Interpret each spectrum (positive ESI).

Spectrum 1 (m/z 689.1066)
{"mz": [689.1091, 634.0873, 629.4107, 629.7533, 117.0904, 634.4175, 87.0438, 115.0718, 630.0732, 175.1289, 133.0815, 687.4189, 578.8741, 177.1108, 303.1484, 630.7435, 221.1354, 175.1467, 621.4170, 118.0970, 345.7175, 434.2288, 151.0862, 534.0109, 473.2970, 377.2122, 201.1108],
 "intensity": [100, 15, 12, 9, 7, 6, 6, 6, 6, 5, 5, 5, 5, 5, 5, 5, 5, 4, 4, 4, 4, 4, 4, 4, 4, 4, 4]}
Fragments with one fitting formula: 118.0970 C4H12N3O+, 87.0438 C4H7O2+. Formula: undetermined. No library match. tR 8.8 min.

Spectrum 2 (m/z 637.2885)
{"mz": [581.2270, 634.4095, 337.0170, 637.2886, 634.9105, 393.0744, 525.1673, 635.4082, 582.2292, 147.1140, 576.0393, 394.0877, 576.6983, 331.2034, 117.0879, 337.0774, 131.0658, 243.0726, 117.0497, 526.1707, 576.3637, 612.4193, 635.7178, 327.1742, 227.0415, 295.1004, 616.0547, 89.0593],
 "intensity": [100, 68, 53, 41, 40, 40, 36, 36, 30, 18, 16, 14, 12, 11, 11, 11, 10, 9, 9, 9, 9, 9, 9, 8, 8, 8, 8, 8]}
Mass differences fit C4H8 to 581.2270. Fragments with one fitting formula: 89.0593 C4H9O2+. Formula: undetermined. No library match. tR 8.3 min.

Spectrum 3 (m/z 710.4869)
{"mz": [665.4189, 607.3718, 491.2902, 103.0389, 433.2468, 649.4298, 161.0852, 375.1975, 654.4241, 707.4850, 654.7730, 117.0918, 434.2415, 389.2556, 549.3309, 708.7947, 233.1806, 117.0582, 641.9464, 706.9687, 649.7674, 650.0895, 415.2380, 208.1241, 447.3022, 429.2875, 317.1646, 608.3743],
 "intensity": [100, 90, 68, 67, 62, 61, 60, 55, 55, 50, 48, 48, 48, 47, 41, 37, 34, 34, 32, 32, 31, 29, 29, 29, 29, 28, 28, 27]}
Mass differences fit C4H8 to 654.4241. Fragments with one fitting formula: 117.0918 C6H13O2+, 103.0389 C4H7O3+. Formula: undetermined. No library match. tR 8.5 min.

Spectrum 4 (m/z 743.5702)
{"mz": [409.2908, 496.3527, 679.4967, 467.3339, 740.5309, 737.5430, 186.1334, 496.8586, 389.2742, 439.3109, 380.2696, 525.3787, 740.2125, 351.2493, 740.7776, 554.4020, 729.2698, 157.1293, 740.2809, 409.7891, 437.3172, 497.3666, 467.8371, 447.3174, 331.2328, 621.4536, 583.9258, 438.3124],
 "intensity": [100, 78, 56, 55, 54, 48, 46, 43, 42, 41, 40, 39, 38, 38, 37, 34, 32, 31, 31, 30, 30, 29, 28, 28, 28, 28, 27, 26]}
Formula candidates: C41H80N2O7P+ (53% of fragment height). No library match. tR 11.7 min.

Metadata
Organism or sample type: Mus musculus
Acquired on: maXis
Study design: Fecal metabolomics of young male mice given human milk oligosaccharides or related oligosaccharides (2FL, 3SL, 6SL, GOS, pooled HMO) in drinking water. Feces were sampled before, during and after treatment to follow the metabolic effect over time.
Sample: treatment stage: Post-treatment; time: day after treatment: d13; material: feces; treatment: pHMO in drinking water; method: C18 reverse phase, positive ESI LC-MS/MS
Accession: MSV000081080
